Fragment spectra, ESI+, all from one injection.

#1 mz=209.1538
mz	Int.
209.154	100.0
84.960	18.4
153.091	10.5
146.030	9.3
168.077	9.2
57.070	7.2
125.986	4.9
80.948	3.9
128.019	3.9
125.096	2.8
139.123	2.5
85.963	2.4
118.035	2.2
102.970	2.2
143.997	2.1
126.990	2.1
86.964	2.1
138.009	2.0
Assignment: Ion formula C13H21O2+; adduct and structure open. This scan alone may not settle the call. Observed at 3.7 min.

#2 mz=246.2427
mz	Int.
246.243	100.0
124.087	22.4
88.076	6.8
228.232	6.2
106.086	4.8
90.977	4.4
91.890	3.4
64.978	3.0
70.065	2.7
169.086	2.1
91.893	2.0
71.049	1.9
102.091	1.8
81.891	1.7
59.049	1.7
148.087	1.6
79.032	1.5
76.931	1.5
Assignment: Ion formula C14H32NO2+; adduct and structure open. This scan alone may not settle the call. Observed at 3.7 min.

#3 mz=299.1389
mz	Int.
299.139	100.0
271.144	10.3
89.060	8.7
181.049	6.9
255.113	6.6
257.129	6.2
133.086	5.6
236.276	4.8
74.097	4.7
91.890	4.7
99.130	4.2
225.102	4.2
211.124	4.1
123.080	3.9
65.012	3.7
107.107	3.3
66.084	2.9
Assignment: Tentative composition C17H19N2O3+. Confidence 0.66. Observed at 3.7 min.
Annotated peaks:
  299.139 C17H19N2O3+ precursor
  271.144 C16H19N2O2+ (CO lost)
  257.129 C15H17N2O2+ (C2H2O lost)
  255.113 C15H15N2O2+ (C2H4O lost)
  225.102 C14H13N2O+ (C3H6O2 lost)
  123.080 C8H11O+
  74.097 C4H12N+

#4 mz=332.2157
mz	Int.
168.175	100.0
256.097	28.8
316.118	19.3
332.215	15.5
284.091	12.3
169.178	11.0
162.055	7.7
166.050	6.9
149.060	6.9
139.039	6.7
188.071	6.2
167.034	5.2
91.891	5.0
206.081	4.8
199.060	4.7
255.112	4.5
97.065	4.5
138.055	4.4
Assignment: By mass alone: 168.175 C11H22N+. Observed at 3.6 min.

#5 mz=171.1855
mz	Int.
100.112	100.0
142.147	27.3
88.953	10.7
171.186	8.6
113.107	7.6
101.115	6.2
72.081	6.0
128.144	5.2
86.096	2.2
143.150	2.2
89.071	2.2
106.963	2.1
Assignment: Ion C10H23N2+, likely [M+H]+ of C10H22N2; structure open. Confidence 0.89. Observed at 3.8 min.
Annotated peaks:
  171.186 C10H23N2+ precursor
  128.144 C8H18N+ (C2H5N lost)
  113.107 C6H13N2+ (C4H10 lost)
  100.112 C6H14N+ (C4H9N lost)
  72.081 C4H10N+ (C6H13N lost)
Candidates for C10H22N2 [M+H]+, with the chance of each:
  N,N,N',N'-tetraethylethene-1,2-diamine, CCN(C=CN(CC)CC)CC, p=17%
  not listed, p=83%

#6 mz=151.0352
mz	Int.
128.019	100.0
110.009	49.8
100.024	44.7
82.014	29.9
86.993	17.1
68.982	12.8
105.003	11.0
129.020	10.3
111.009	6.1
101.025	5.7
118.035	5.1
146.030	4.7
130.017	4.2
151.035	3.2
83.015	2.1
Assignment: Reads as magnesium adduct ion (MgC5H7N2O2+). Confidence 0.79. Observed at 3.7 min.

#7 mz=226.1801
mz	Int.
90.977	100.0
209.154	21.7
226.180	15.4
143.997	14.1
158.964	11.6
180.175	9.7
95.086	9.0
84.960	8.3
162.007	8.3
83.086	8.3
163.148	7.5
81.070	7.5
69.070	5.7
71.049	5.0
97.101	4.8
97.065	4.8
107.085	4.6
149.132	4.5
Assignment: Tentative composition C13H24NO2+. Some main peaks are unassigned, so the spectrum may be mixed. Observed at 3.8 min.

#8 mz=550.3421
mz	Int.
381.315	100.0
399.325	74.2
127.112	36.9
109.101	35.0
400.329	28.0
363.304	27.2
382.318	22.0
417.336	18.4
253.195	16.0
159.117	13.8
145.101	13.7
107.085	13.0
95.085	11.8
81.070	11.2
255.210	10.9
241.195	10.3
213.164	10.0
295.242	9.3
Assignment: Ion C27H52NO8S+, likely [M+NH4]+ of C27H48O8S; structure open. Observed at 3.8 min.

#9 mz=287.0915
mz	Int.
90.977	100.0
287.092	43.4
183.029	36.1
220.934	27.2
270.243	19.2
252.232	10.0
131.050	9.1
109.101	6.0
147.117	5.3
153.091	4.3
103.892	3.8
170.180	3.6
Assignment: Unassigned. Observed at 3.6 min.

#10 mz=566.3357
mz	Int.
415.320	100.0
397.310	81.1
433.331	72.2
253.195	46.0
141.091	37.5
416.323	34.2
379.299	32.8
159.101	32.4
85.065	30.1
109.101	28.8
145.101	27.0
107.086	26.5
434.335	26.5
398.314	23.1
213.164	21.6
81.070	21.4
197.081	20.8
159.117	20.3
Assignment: Tentative composition C27H52NO9S+. Likely class: Steroids and steroid derivatives. Confidence 0.81. Observed at 3.6 min.
Annotated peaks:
  253.195 C19H25+
  213.164 C16H21+
  197.081 C10H13O4+
  159.117 C12H15+
  159.101 C8H15O3+
  145.101 C11H13+
  141.091 C8H13O2+
  109.101 C8H13+
  107.086 C8H11+
  85.065 C5H9O+
  81.070 C6H9+

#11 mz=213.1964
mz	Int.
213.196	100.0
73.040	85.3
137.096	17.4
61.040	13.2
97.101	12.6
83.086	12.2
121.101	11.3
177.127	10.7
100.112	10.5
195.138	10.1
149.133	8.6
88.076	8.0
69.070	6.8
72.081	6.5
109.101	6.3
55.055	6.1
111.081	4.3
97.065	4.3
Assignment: Ion C12H25N2O+, likely [M+H]+ of C12H24N2O; structure open. Confidence 0.84. Observed at 3.6 min.
Annotated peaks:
  213.196 C12H25N2O+ precursor
  149.133 C11H17+ (CH8N2O lost)
  121.101 C9H13+ (C3H12N2O lost)
  111.081 C7H11O+
  109.101 C8H13+
  100.112 C6H14N+
  97.101 C7H13+
  97.065 C6H9O+
  88.076 C4H10NO+
  83.086 C6H11+
  73.040 C2H5N2O+
  72.081 C4H10N+
  69.070 C5H9+
  55.055 C4H7+

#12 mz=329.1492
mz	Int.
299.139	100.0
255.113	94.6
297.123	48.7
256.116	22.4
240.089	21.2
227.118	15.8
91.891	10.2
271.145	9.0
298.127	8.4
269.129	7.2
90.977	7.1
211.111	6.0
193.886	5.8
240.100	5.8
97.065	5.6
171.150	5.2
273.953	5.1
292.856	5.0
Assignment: Tentative composition C18H21N2O4+. Confidence 0.59. Observed at 3.8 min.
Annotated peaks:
  299.139 C17H19N2O3+ (CH2O lost)
  297.123 C17H17N2O3+ (CH4O lost)
  271.145 C16H19N2O2+ (C2H2O2 lost)
  269.129 C16H17N2O2+ (C2H4O2 lost)
  255.113 C15H15N2O2+ (C3H6O2 lost)
  240.089 C14H12N2O2+•
  227.118 C14H15N2O+
  211.111 C15H15O+
  97.065 C6H9O+

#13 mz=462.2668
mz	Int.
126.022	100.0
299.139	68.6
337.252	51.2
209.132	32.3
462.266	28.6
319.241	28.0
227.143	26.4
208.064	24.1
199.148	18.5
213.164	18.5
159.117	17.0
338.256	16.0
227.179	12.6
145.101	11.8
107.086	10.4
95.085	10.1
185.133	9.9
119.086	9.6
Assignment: Tentative composition C26H40NO4S+. Possibly formed in the source. Confidence 0.64. Observed at 3.7 min.
Annotated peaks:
  462.266 C26H40NO4S+ precursor
  337.252 C24H33O+
  319.241 C24H31+
  227.179 C17H23+
  227.143 C16H19O+
  213.164 C16H21+
  209.132 C16H17+
  208.064 C7H14NO4S+
  199.148 C15H19+
  185.133 C14H17+
  159.117 C12H15+
  145.101 C11H13+
  126.022 C2H8NO3S+
  119.086 C9H11+
  107.086 C8H11+
  95.085 C7H11+

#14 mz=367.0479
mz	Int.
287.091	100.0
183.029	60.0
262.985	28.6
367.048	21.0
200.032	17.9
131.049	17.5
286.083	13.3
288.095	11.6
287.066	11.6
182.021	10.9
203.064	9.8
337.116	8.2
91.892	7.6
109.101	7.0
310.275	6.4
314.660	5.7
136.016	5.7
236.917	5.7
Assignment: Tentative composition C16H15O8S+. Confidence 0.76. Observed at 3.6 min.
Annotated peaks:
  367.048 C16H15O8S+ precursor
  287.091 C16H15O5+ (SO3 lost)
  286.083 C16H14O5+•
  262.985 C8H7O8S+
  200.032 C8H8O6+•
  183.029 C8H7O5+
  182.021 C8H6O5+•
  131.049 C9H7O+

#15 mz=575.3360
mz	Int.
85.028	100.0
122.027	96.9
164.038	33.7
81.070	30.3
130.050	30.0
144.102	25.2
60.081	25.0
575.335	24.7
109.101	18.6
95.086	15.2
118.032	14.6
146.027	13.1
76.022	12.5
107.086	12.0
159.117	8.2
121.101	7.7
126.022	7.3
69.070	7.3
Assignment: Formula candidates: C28H51N2O8S+, score 0.11. By mass alone: 159.117 C12H15+, 144.102 C7H14NO2+, 130.050 C5H8NO3+, 121.101 C9H13+, 109.101 C8H13+, 107.086 C8H11+, 95.086 C7H11+, 85.028 C4H5O2+, 81.070 C6H9+, 69.070 C5H9+, 60.081 C3H10N+. Often a marker: 85.028 (the acylcarnitine marker); isomers are possible. Observed at 3.6 min.

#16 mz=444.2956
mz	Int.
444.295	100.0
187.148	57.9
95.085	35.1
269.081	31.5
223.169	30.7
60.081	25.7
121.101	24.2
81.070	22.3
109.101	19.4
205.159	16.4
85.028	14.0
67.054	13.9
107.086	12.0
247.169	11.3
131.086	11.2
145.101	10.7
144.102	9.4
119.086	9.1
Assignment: Ion C23H42NO7+, likely [M+H]+ of C23H41NO7; structure open. Confidence 0.91. Observed at 3.7 min.
Annotated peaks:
  444.295 C23H42NO7+ precursor
  223.169 C14H23O2+
  205.159 C14H21O+
  187.148 C14H19+
  145.101 C11H13+
  144.102 C7H14NO2+
  131.086 C10H11+
  121.101 C9H13+
  119.086 C9H11+
  109.101 C8H13+
  107.086 C8H11+
  95.085 C7H11+
  85.028 C4H5O2+
  81.070 C6H9+
  67.054 C5H7+
  60.081 C3H10N+

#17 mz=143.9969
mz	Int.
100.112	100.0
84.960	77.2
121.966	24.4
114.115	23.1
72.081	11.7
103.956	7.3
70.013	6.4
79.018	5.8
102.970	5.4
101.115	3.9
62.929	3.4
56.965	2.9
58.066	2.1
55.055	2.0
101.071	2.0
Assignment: Reads as inorganic or metal-containing ion. This scan alone may not settle the call. Confidence 0.78. Observed at 3.8 min.

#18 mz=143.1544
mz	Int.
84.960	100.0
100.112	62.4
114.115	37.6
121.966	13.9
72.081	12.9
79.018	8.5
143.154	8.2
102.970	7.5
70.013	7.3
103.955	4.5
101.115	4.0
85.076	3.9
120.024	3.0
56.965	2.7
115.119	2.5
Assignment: Ion C8H19N2+, likely [M+H]+ of C8H18N2; structure open. Some main peaks are unassigned, so the spectrum may be mixed. Observed at 3.5 min.

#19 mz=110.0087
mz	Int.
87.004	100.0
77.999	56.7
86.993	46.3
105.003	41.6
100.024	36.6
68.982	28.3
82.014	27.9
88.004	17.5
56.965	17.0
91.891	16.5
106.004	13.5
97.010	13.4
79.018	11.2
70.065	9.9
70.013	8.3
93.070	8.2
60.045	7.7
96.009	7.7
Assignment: Reads as magnesium adduct ion (MgC3H4NO2+). Confidence 0.96. Observed at 3.7 min.

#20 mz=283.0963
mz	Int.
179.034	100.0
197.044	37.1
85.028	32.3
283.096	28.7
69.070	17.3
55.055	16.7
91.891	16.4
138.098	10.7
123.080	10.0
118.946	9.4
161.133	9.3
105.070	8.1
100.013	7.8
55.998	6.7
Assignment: Tentative composition C17H15O4+. Confidence 0.88. Observed at 3.7 min.
Annotated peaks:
  283.096 C17H15O4+ precursor
  179.034 C9H7O4+
  105.070 C8H9+
  85.028 C4H5O2+
  69.070 C5H9+
  55.055 C4H7+
Candidates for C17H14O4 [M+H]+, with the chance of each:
  4-hydroxy-7-(2-phenylethoxy)chromen-2-one, O=c1cc(O)c2ccc(OCCc3ccccc3)cc2o1, p=13%
  not listed, p=87%

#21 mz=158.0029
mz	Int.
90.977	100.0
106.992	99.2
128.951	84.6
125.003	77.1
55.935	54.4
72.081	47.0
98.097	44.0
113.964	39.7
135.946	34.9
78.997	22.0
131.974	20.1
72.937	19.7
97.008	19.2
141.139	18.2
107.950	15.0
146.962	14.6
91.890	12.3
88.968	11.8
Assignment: No confident match or formula. Observed at 3.6 min.

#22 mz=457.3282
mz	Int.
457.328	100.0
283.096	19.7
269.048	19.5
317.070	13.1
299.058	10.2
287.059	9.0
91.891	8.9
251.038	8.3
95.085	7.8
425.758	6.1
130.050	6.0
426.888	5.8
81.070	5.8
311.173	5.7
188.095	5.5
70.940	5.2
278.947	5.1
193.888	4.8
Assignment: By mass alone: 130.050 C5H8NO3+, 95.085 C7H11+, 81.070 C6H9+. Observed at 3.9 min.

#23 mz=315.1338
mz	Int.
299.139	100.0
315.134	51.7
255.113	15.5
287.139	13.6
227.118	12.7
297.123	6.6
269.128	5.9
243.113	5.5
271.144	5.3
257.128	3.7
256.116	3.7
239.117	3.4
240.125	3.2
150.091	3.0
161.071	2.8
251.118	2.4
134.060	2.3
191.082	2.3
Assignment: Ion formula C17H19N2O4+; adduct and structure open. Observed at 3.7 min.

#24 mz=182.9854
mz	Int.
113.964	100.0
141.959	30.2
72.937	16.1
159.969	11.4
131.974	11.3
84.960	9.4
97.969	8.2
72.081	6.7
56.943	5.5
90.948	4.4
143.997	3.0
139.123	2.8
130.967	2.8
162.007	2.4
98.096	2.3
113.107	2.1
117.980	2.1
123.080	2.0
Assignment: Reads as inorganic or metal-containing ion. Confidence 0.80. Observed at 3.8 min.

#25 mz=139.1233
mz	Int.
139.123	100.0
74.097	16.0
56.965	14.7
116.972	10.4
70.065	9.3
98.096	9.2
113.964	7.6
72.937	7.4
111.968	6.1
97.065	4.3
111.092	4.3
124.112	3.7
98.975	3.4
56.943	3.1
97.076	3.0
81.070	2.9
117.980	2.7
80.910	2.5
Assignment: Tentative composition C8H15N2+. This spectrum alone may not be enough to confirm it. Observed at 3.7 min.

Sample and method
Organism or sample type: Mus sp.
Acquired on: Q Exactive
Material: large intestine lumen contents
Dataset: Mice GI lumen contents
Keywords: Metabolomics, Mice, Mice GI contents
